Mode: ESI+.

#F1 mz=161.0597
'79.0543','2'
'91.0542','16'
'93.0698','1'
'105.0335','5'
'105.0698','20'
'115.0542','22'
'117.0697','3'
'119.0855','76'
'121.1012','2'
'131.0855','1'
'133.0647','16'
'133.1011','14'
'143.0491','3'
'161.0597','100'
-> The ion is C10H9O2+. Eluted at 494 s.

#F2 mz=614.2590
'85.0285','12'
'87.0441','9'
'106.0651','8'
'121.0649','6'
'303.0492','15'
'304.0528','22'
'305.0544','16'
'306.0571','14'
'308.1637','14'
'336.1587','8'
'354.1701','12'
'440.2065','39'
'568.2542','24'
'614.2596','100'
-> Ion formula probably C32H40NO11+. (p = 0.63). Eluted at 499 s.
Fragment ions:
m/z 85.0285 C4H5O2+
m/z 87.0441 C4H7O2+
m/z 106.0651 C7H8N+
m/z 121.0649 C8H9O+
m/z 303.0492 C15H11O7+
m/z 306.0571 C11H14O10+•
m/z 308.1637 C20H22NO2+
m/z 336.1587 C21H22NO3+
m/z 354.1701 C21H24NO4+
m/z 440.2065 C25H30NO6+
m/z 568.2542 C31H38NO9+
m/z 614.2596 C32H40NO11+ (precursor)

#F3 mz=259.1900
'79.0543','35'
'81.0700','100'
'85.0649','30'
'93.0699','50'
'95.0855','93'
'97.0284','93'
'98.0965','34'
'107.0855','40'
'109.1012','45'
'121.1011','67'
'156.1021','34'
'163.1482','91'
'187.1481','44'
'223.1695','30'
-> C14H27O4+; most likely C14H26O4 as [M+H]+. No structure assigned. (p = 0.85). Eluted at 503 s.
Fragment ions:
m/z 79.0543 C6H7+
m/z 81.0700 C6H9+
m/z 85.0649 C5H9O+
m/z 93.0699 C7H9+
m/z 95.0855 C7H11+
m/z 97.0284 C5H5O2+
m/z 107.0855 C8H11+
m/z 109.1012 C8H13+
m/z 121.1011 C9H13+
m/z 163.1482 C12H19+
m/z 187.1481 C14H19+
m/z 223.1695 C14H23O2+

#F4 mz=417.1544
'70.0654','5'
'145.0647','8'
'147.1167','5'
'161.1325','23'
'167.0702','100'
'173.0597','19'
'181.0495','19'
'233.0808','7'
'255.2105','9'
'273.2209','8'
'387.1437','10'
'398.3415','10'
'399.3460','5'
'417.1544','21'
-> Ion formula probably C22H25O8+. (p = 0.78). Eluted at 507 s.
Fragment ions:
m/z 145.0647 C10H9O+
m/z 147.1167 C11H15+
m/z 161.1325 C12H17+
m/z 167.0702 C9H11O3+
m/z 173.0597 C11H9O2+
m/z 181.0495 C9H9O4+
m/z 233.0808 C13H13O4+
m/z 387.1437 C21H23O7+
m/z 417.1544 C22H25O8+ (precursor)
Possible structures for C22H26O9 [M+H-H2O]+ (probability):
Ciwujiatone, COc1cc(C(=O)C2COC(c3cc(OC)c(O)c(OC)c3)C2CO)cc(OC)c1O: 0.30
not listed: 0.70

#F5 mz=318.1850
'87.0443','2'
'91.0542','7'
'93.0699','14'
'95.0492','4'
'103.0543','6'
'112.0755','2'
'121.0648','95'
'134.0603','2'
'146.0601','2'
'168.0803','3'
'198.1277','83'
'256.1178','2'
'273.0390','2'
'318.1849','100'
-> Ion formula probably C22H24NO+. (p = 0.78). Eluted at 527 s.
Fragment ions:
m/z 91.0542 C7H7+
m/z 93.0699 C7H9+
m/z 95.0492 C6H7O+
m/z 103.0543 C8H7+
m/z 121.0648 C8H9O+
m/z 198.1277 C14H16N+
m/z 318.1849 C22H24NO+ (precursor)

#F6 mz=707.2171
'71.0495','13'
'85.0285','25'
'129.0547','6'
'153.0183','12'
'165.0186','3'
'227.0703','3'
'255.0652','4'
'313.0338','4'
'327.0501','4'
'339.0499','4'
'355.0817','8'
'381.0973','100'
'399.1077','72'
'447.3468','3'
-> C33H39O17+; most likely C33H38O17 as [M+H]+. No structure assigned. Class: Flavonoids. (p = 0.87). Eluted at 535 s.
Fragment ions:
m/z 71.0495 C4H7O+
m/z 85.0285 C4H5O2+
m/z 129.0547 C6H9O3+
m/z 153.0183 C7H5O4+
m/z 313.0338 C16H9O7+
m/z 339.0499 C18H11O7+
m/z 355.0817 C19H15O7+
m/z 381.0973 C21H17O7+
m/z 399.1077 C21H19O8+

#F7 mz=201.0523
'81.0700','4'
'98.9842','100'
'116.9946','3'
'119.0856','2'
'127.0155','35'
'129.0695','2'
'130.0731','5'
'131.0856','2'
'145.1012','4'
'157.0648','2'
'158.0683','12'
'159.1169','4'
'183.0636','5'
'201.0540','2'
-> C10H10NaO3+; most likely C10H10O3 as [M+Na]+. No structure assigned. This ion alone may not settle the call. (p = 0.77). Eluted at 539 s.
Fragment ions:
m/z 127.0155 C7H4NaO+
m/z 201.0540 C10H10NaO3+ (precursor)

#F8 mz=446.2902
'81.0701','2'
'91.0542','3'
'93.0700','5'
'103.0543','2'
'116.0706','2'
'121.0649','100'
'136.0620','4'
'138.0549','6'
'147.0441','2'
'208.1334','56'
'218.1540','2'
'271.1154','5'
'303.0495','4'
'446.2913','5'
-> Ranked ion formulas (unconfirmed): C26H40NO5+ (86% of fragment height). If C26H40NO5+: main product ions: 208.1334 C12H18NO2+, 138.0549 C7H8NO2+, 121.0649 C8H9O+, 93.0700 C7H9+. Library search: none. Eluted at 540 s.

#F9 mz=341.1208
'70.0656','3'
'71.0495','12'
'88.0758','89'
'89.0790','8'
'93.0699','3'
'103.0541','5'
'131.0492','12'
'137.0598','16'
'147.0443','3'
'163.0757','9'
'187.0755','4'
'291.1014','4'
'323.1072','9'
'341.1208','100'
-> Low-mass fragments fit 103.0541 C8H7+, 88.0758 C4H10NO+, 71.0495 C4H7O+. No confident formula. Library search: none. Eluted at 540 s.

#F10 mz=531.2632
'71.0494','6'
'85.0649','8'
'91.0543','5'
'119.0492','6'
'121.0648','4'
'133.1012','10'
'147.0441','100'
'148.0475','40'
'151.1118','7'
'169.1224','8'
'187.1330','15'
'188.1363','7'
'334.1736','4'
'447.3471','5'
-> Low-mass fragments fit 169.1224 C10H17O2+, 151.1118 C10H15O+, 133.1012 C10H13+, 85.0649 C5H9O+, 71.0494 C4H7O+. No confident formula. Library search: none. Eluted at 544 s.

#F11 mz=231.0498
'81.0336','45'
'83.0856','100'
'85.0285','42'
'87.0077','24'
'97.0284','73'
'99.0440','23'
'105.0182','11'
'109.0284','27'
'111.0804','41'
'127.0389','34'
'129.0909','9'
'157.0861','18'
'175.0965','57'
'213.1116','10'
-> Ion formula probably C9H11O7+. (p = 0.83). Eluted at 552 s.
Fragment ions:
m/z 81.0336 C5H5O+
m/z 85.0285 C4H5O2+
m/z 87.0077 C3H3O3+
m/z 97.0284 C5H5O2+
m/z 99.0440 C5H7O2+
m/z 105.0182 C3H5O4+
m/z 109.0284 C6H5O2+
m/z 127.0389 C6H7O3+

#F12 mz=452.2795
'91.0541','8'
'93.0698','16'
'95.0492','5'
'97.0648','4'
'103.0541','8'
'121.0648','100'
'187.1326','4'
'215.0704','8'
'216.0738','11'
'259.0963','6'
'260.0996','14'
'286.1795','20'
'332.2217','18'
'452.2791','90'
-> Ion formula probably C28H38NO4+. (p = 0.87). Eluted at 561 s.
Fragment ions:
m/z 91.0541 C7H7+
m/z 93.0698 C7H9+
m/z 95.0492 C6H7O+
m/z 103.0541 C8H7+
m/z 121.0648 C8H9O+
m/z 187.1326 C10H19O3+
m/z 215.0704 C13H11O3+
m/z 259.0963 C15H15O4+
m/z 286.1795 C18H24NO2+
m/z 332.2217 C20H30NO3+
m/z 452.2791 C28H38NO4+ (precursor)

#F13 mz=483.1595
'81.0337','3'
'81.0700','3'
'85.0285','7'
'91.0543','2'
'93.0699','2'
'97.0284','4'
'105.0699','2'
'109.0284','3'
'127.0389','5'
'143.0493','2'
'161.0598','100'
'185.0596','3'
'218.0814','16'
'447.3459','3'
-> C21H27N2O11+; most likely C21H23NO11 as [M+NH4]+. No structure assigned. This ion alone may not settle the call. (p = 0.77). Eluted at 565 s.
Fragment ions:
m/z 85.0285 C4H5O2+
m/z 127.0389 C6H7O3+
m/z 161.0598 C10H9O2+
m/z 218.0814 C12H12NO3+

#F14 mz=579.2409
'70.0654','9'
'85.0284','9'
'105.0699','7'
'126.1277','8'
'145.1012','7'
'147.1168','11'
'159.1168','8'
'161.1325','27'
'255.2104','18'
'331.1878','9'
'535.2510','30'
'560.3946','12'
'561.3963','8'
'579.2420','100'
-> Mass differences fit CO2 to 535.2510. Low-mass fragments fit 161.1325 C12H17+, 159.1168 C12H15+, 147.1168 C11H15+, 145.1012 C11H13+, 126.1277 C8H16N+, 105.0699 C8H9+, 85.0284 C4H5O2+, 70.0654 C4H8N+. Possible markers: 70.0654 (proline immonium). No confident formula. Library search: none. Eluted at 583 s.

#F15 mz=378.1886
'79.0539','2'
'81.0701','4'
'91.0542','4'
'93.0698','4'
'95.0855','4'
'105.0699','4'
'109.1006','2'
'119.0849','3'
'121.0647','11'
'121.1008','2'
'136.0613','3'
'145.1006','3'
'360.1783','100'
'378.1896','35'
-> Mass differences fit H2O to 360.1783. Low-mass fragments fit 121.0647 C8H9O+. No confident formula. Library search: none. Eluted at 596 s.

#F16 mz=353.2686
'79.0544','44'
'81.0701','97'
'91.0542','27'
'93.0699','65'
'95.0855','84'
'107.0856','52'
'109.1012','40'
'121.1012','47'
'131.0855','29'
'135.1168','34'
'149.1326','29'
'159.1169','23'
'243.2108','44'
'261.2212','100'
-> A weak lead: MG 18:3, C21H36O4, [M+H]+. (p = 0.57). Eluted at 606 s.
Fragment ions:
m/z 79.0544 C6H7+
m/z 81.0701 C6H9+
m/z 91.0542 C7H7+
m/z 93.0699 C7H9+
m/z 95.0855 C7H11+
m/z 107.0856 C8H11+
m/z 109.1012 C8H13+
m/z 121.1012 C9H13+
m/z 131.0855 C10H11+
m/z 135.1168 C10H15+
m/z 149.1326 C11H17+
m/z 159.1169 C12H15+
m/z 243.2108 C18H27+
m/z 261.2212 C18H29O+

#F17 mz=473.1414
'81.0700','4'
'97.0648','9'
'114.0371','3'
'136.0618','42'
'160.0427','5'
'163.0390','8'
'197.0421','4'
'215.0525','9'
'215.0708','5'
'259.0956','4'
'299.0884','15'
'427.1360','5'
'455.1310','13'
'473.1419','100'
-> C22H26NaO10+; most likely C22H26O10 as [M+Na]+. No structure assigned. Class: Organooxygen compounds. (p = 0.96). Eluted at 644 s.
Fragment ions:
m/z 81.0700 C6H9+
m/z 97.0648 C6H9O+
m/z 163.0390 C9H7O3+
m/z 197.0421 C7H10NaO5+
m/z 215.0525 C7H12NaO6+
m/z 215.0708 C13H11O3+
m/z 259.0956 C15H15O4+
m/z 299.0884 C15H16NaO5+
m/z 427.1360 C21H24NaO8+
m/z 455.1310 C22H24NaO9+
m/z 473.1419 C22H26NaO10+ (precursor)

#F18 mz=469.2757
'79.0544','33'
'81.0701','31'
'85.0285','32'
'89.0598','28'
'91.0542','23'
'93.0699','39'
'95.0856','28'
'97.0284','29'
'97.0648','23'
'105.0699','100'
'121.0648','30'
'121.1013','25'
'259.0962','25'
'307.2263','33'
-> Ranked ion formulas (unconfirmed): C20H41N2O10+ (95% of fragment height). If right, neutral C20H37NO10, [M+NH4]+. If C20H41N2O10+: peaks explained: 307.2263 C19H31O3+, 121.1013 C9H13+, 121.0648 C8H9O+, 105.0699 C8H9+, 97.0648 C6H9O+, 97.0284 C5H5O2+, 95.0856 C7H11+, 93.0699 C7H9+, 91.0542 C7H7+, 89.0598 C4H9O2+, 85.0285 C4H5O2+, 81.0701 C6H9+, 79.0544 C6H7+. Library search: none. Eluted at 667 s.

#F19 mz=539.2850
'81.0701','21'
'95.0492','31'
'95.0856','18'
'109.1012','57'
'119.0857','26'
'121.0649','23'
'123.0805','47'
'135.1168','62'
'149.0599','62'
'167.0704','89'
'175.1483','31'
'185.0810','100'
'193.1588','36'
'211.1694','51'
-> Ranked ion formulas (unconfirmed): C28H43O10+ (97% of fragment height). If C28H43O10+: assigned ions: 211.1694 C13H23O2+, 193.1588 C13H21O+, 185.0810 C9H13O4+, 175.1483 C13H19+, 167.0704 C9H11O3+, 149.0599 C9H9O2+, 135.1168 C10H15+, 123.0805 C8H11O+, 121.0649 C8H9O+, 119.0857 C9H11+, 109.1012 C8H13+, 95.0856 C7H11+, 95.0492 C6H7O+, 81.0701 C6H9+. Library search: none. Eluted at 679 s.

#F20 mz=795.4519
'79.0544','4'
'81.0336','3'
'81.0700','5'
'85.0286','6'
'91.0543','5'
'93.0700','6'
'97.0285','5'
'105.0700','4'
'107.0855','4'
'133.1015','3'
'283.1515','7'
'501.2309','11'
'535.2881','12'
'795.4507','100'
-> Low-mass fragments fit 133.1015 C10H13+, 107.0855 C8H11+, 105.0700 C8H9+, 97.0285 C5H5O2+, 93.0700 C7H9+, 91.0543 C7H7+, 85.0286 C4H5O2+, 81.0700 C6H9+, 81.0336 C5H5O+, 79.0544 C6H7+. Possible markers: 91.0543 (benzyl or tropylium). No confident formula. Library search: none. Eluted at 681 s.

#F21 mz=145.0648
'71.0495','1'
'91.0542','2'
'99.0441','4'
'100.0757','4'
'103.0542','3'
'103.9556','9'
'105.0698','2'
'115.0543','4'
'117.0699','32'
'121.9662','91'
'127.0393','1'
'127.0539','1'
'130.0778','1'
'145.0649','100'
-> The ion is C10H9O+. Eluted at 690 s.

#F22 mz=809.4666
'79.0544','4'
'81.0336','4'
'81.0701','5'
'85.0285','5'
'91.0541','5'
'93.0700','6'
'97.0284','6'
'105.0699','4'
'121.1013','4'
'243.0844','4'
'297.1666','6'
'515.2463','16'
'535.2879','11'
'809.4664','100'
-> Ion formula probably C43H69O14+. (p = 0.61). Eluted at 700 s.
Fragment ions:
m/z 79.0544 C6H7+
m/z 81.0336 C5H5O+
m/z 81.0701 C6H9+
m/z 85.0285 C4H5O2+
m/z 91.0541 C7H7+
m/z 93.0700 C7H9+
m/z 97.0284 C5H5O2+
m/z 105.0699 C8H9+
m/z 121.1013 C9H13+
m/z 809.4664 C43H69O14+ (precursor)

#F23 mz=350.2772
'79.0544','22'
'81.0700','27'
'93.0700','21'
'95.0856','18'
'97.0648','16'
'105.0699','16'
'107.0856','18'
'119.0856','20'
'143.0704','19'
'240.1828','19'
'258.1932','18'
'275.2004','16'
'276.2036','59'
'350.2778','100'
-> Low-mass fragments fit 143.0704 C7H11O3+, 119.0856 C9H11+, 107.0856 C8H11+, 105.0699 C8H9+, 97.0648 C6H9O+, 95.0856 C7H11+, 93.0700 C7H9+, 81.0700 C6H9+, 79.0544 C6H7+. No confident formula. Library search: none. Eluted at 730 s.

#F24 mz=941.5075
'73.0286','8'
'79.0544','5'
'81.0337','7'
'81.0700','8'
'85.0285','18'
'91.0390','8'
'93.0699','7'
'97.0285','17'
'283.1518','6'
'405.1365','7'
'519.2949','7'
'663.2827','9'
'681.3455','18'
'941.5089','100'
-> C46H78NaO18+; most likely C46H78O18 as [M+Na]+. No structure assigned. (p = 0.75). Eluted at 731 s.
Fragment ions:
m/z 73.0286 C3H5O2+
m/z 79.0544 C6H7+
m/z 81.0337 C5H5O+
m/z 81.0700 C6H9+
m/z 85.0285 C4H5O2+
m/z 91.0390 C3H7O3+
m/z 93.0699 C7H9+
m/z 97.0285 C5H5O2+
m/z 283.1518 C13H24NaO5+
m/z 405.1365 C15H26NaO11+
m/z 663.2827 C28H48NaO16+
m/z 941.5089 C46H78NaO18+ (precursor)

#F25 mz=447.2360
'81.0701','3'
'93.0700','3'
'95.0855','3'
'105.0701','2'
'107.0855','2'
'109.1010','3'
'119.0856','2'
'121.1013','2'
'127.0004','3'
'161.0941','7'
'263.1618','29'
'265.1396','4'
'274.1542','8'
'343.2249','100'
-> Ranked ion formulas (unconfirmed): C23H36NaO7+ (95% of fragment height). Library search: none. Eluted at 778 s.

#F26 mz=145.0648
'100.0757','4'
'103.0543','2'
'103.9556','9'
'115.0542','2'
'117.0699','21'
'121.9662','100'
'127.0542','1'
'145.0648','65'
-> The ion is C10H9O+. Much of the strong signal is not assigned to this ion. Eluted at 787 s.

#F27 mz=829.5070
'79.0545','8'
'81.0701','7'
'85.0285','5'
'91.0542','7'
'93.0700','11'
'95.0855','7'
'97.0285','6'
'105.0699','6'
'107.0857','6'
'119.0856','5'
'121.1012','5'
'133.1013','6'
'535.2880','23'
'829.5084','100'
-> Low-mass fragments fit 133.1013 C10H13+, 121.1012 C9H13+, 119.0856 C9H11+, 107.0857 C8H11+, 105.0699 C8H9+, 97.0285 C5H5O2+, 95.0855 C7H11+, 93.0700 C7H9+, 91.0542 C7H7+, 85.0285 C4H5O2+, 81.0701 C6H9+, 79.0545 C6H7+. Possible markers: 91.0542 (benzyl or tropylium). No confident formula. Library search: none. Eluted at 791 s.

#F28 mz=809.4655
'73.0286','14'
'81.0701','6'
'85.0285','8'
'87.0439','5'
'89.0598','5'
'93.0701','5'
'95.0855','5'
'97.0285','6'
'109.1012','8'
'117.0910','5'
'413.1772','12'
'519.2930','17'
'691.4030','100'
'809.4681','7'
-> Low-mass fragments fit 117.0910 C6H13O2+, 109.1012 C8H13+, 97.0285 C5H5O2+, 93.0701 C7H9+, 89.0598 C4H9O2+, 85.0285 C4H5O2+, 81.0701 C6H9+, 73.0286 C3H5O2+. No confident formula. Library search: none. Eluted at 803 s.

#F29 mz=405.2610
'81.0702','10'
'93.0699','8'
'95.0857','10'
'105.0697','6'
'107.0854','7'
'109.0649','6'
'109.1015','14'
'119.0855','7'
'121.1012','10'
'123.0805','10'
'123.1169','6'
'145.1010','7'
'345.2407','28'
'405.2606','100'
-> Ion formula probably C22H38NaO5+. (p = 0.89). Eluted at 818 s.
Fragment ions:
m/z 81.0702 C6H9+
m/z 93.0699 C7H9+
m/z 95.0857 C7H11+
m/z 105.0697 C8H9+
m/z 107.0854 C8H11+
m/z 109.0649 C7H9O+
m/z 109.1015 C8H13+
m/z 119.0855 C9H11+
m/z 121.1012 C9H13+
m/z 123.0805 C8H11O+
m/z 123.1169 C9H15+
m/z 145.1010 C11H13+
m/z 345.2407 C20H34NaO3+
m/z 405.2606 C22H38NaO5+ (precursor)

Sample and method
Organism: Solanum lycopersicum
Acquired on: Q Exactive
Study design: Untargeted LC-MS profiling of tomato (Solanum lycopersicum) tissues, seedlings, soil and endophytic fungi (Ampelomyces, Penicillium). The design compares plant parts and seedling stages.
Run details: method: Scherzo column, positive ESI, Q Exactive; material: Leaves; extract: methanol-water (1:1)
Study: Tomato Endophyte Positive Mode
MassIVE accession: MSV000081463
